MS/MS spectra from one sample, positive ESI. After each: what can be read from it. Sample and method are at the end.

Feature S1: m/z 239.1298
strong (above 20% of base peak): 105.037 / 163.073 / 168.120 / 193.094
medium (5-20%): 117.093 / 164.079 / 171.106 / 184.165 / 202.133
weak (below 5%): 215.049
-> Tentative composition C13H19O4+. This scan alone may not settle the call. Some main peaks are unassigned, so the spectrum may be mixed. tR 9.3 min.

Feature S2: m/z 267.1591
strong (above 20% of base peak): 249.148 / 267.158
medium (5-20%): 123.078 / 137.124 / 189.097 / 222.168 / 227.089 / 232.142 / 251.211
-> The ion is C15H23O4+. This scan alone may not settle the call. tR 9.3 min.

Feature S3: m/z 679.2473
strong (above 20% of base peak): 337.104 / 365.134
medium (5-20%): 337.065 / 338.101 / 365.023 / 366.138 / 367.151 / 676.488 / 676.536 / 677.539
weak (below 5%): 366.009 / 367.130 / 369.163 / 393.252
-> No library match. Formula candidates: C29H43O18+ (74% of fragment height). tR 9.3 min.

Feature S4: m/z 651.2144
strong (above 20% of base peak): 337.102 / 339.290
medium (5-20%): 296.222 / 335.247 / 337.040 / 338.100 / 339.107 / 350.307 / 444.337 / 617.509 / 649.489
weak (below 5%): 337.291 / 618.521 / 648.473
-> Tentative composition C36H36NaO10+. This scan alone may not settle the call. Estimated probability 0.88. tR 9.3 min.

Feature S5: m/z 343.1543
strong (above 20% of base peak): 163.077 [C10H11O2+ (*CC(C)OC(=O)c1ccccc1)]
medium (5-20%): 105.035 [C7H5O+ benzoyl] / 228.100 / 237.089 [C16H13O2+] / 283.220 / 309.151
weak (below 5%): 341.258
-> Likely Di(propylene glycol) dibenzoate, CC(COCC(C)OC(=O)c1ccccc1)OC(=O)c1ccccc1 (C20H22O5, [M+H]+). Estimated probability 0.75. tR 9.3 min.
Structure candidates for C20H22O5 [M+H]+, most likely first: Di(propylene glycol) dibenzoate, CC(COCC(C)OC(=O)c1ccccc1)OC(=O)c1ccccc1: 75%; none of these: 25%

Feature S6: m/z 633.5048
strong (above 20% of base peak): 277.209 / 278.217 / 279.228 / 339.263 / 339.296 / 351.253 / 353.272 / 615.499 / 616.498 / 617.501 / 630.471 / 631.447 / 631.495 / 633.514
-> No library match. No confident formula. Precursor loses H2O to 615.499. tR 9.3 min.

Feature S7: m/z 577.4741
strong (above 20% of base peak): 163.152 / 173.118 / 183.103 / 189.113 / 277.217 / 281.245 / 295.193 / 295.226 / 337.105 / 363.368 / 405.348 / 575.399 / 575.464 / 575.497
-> Tentative composition C36H65O5+. This scan alone may not settle the call. tR 9.4 min.

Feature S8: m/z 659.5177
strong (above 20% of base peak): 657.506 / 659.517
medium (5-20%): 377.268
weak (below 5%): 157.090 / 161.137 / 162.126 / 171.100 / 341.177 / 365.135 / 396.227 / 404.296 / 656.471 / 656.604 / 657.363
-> Tentative composition C39H72NaO6+. This scan alone may not settle the call. tR 9.5 min.

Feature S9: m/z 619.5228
strong (above 20% of base peak): 601.517 [C39H69O4+ (H2O lost)] / 602.523 / 619.529 [C39H71O5+ (precursor)]
medium (5-20%): 248.174 / 250.907 / 277.181 [C17H25O3+] / 323.297 [C21H39O2+] / 337.280 / 338.278 / 391.285 [C24H39O4+] / 529.450 / 601.373 / 603.518 / 617.462
-> Tentative composition C39H71O5+. tR 9.5 min.

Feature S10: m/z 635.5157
strong (above 20% of base peak): 183.137 [C11H19O2+] / 251.237 [C17H31O+] / 339.290 [C21H39O3+] / 617.519 [C39H69O5+ (H2O lost)] / 618.521 / 633.508
medium (5-20%): 95.085 [C7H11+] / 169.156 / 193.157 [C13H21O+] / 233.210 [C13H29O3+] / 353.242 / 353.272 [C21H37O4+] / 354.285 / 632.505
-> Tentative composition C39H71O6+. This scan alone may not settle the call. Estimated probability 0.83. tR 9.6 min.

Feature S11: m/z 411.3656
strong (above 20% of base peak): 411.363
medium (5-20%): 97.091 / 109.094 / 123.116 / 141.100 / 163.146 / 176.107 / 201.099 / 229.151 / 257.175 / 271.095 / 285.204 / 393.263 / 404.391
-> Tentative composition C29H47O+. This scan alone may not settle the call. tR 9.6 min.

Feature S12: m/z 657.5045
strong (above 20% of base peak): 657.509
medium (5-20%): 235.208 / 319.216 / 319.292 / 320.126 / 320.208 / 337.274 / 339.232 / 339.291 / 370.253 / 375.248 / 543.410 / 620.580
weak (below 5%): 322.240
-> Tentative composition C39H70NaO6+. Another ion of the same compound would help confirm this. tR 9.7 min.

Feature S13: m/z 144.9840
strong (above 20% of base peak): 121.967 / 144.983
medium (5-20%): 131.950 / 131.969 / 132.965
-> The ion is C5H2N2NaS+. This scan alone may not settle the call. tR 9.8 min.

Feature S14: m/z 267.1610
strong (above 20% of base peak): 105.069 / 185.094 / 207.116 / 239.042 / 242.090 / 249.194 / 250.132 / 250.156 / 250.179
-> Tentative composition C15H23O4+. This scan alone may not settle the call. tR 9.8 min.

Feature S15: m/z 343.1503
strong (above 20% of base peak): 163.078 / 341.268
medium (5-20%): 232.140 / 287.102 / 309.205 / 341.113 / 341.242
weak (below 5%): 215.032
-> The ion is C20H23O5+. This scan alone may not settle the call. Some main peaks are unassigned, so the spectrum may be mixed. tR 9.9 min.

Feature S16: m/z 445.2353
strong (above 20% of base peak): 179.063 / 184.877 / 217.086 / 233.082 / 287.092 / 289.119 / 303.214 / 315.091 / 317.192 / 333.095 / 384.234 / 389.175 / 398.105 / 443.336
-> Tentative composition C20H39NaO7P+. This scan alone may not settle the call. tR 9.9 min.

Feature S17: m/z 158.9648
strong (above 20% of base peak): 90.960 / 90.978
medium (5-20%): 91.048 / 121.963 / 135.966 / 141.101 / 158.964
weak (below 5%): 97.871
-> Reads as inorganic or metal-containing ion. Estimated probability 0.80. tR 9.9 min.

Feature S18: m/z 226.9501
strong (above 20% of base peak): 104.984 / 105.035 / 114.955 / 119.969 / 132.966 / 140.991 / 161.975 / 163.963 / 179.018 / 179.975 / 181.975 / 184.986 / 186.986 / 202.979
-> Reads as inorganic or metal-containing ion. This scan alone may not settle the call. Estimated probability 0.75. tR 10.0 min.

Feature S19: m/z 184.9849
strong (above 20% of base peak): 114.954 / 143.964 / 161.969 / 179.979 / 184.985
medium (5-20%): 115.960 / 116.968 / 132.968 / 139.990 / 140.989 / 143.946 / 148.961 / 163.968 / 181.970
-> Reads as inorganic or metal-containing ion. This scan alone may not settle the call. Estimated probability 0.78. tR 10.0 min.

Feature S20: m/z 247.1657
strong (above 20% of base peak): 124.088 [C6H10N3+] / 247.167 [C12H19N6+ (precursor)]
medium (5-20%): 148.075 / 189.107 / 206.129
weak (below 5%): 98.972 / 123.929 / 125.052 / 125.084 / 137.083 / 140.987 / 165.108 / 190.119 / 192.905
-> The ion is C12H19N6+. This scan alone may not settle the call. Estimated probability 0.97. tR 10.0 min.

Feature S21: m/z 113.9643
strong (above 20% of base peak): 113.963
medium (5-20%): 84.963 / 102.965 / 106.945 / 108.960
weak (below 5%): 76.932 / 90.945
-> Reads as iron adduct ion (FeC2H4NO+). This scan alone may not settle the call. Estimated probability 0.93. tR 10.0 min.

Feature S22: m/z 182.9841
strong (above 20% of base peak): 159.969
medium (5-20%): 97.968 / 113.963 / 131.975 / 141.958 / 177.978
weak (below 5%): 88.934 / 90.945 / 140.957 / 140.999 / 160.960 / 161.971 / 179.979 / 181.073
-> Reads as inorganic or metal-containing ion. Estimated probability 0.80. tR 10.0 min.

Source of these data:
Organism or sample type: Homo sapiens
Acquired on: maXis
Material: skin swab
Clinical group: deceased
Extract: 80% methanol
Treatment: decomposition of donor body outdoors
Method: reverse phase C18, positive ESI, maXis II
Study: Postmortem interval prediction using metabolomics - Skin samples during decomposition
